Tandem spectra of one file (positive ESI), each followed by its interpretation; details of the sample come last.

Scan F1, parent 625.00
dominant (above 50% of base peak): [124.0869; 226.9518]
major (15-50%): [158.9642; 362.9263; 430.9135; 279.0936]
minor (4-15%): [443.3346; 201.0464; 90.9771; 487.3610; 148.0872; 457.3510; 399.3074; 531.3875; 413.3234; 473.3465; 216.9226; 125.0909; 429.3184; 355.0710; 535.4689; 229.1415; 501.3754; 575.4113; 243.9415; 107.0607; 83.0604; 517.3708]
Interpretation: Likely inorganic or metal-containing ion. A better scan would help confirm this. Retention 991 s.

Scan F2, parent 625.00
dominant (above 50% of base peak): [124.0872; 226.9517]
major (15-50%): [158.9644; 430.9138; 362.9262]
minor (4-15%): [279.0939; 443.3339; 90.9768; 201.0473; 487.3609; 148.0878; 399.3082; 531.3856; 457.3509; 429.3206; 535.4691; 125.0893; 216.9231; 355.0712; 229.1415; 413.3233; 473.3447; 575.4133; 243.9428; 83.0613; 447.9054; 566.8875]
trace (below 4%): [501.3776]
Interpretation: Likely inorganic or metal-containing ion. A better scan would help confirm this. Retention 991 s.

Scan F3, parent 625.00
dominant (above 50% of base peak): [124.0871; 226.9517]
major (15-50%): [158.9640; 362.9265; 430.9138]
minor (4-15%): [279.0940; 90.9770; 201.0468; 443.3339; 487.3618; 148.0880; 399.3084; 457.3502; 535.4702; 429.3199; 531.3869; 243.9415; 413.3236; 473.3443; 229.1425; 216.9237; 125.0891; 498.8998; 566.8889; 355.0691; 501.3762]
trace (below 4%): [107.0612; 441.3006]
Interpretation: Likely inorganic or metal-containing ion. A better scan would help confirm this. Retention 991 s.

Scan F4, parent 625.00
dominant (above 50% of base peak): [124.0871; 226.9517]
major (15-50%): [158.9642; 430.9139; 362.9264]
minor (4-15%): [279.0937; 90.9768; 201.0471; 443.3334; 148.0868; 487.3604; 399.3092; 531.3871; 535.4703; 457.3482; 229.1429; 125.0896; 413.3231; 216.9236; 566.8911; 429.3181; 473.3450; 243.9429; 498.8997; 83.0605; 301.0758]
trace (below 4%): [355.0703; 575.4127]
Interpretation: Likely inorganic or metal-containing ion. A better scan would help confirm this. Retention 992 s.

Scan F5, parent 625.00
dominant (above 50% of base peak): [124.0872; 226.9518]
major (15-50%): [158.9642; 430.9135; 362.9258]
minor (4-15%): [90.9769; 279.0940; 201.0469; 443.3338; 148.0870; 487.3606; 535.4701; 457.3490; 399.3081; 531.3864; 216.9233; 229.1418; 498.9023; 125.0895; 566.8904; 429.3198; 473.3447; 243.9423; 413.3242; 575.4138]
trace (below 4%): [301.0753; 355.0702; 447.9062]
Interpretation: Likely inorganic or metal-containing ion. A better scan would help confirm this. Retention 992 s.

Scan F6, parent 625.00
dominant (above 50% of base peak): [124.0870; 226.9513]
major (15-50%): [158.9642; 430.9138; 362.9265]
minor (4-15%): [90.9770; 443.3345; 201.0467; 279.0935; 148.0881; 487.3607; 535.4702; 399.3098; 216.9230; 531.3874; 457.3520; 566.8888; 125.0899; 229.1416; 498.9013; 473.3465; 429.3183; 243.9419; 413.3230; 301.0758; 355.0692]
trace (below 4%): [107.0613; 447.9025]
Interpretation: Likely inorganic or metal-containing ion. A better scan would help confirm this. Retention 992 s.

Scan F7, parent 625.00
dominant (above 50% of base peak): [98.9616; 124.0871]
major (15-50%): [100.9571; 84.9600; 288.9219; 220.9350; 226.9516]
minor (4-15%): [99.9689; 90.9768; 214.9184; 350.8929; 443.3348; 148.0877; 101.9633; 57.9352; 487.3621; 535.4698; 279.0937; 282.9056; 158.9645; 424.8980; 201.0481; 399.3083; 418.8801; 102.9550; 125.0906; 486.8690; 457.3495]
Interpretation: Likely inorganic or metal-containing ion. Retention 992 s.

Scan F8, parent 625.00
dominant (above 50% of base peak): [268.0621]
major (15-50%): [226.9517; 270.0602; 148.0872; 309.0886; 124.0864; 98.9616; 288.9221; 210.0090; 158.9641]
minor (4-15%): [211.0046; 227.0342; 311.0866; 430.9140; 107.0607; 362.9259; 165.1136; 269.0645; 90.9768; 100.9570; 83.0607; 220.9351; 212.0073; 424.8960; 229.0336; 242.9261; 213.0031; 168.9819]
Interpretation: Likely inorganic or metal-containing ion. A better scan would help confirm this. Retention 993 s.

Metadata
Source given for the study: cover crops
Preparation in this study: Root exudates from hydroponic cultures; Acquity UPLC (T3 column) with Xevo G2-XS Q-TOF, positive mode, DIA acquisition.
Setting: hydroponic
Material: root exudate
Method: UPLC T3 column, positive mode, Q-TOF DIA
Project: CoverCrop RootExudates LCMS/MS DIA
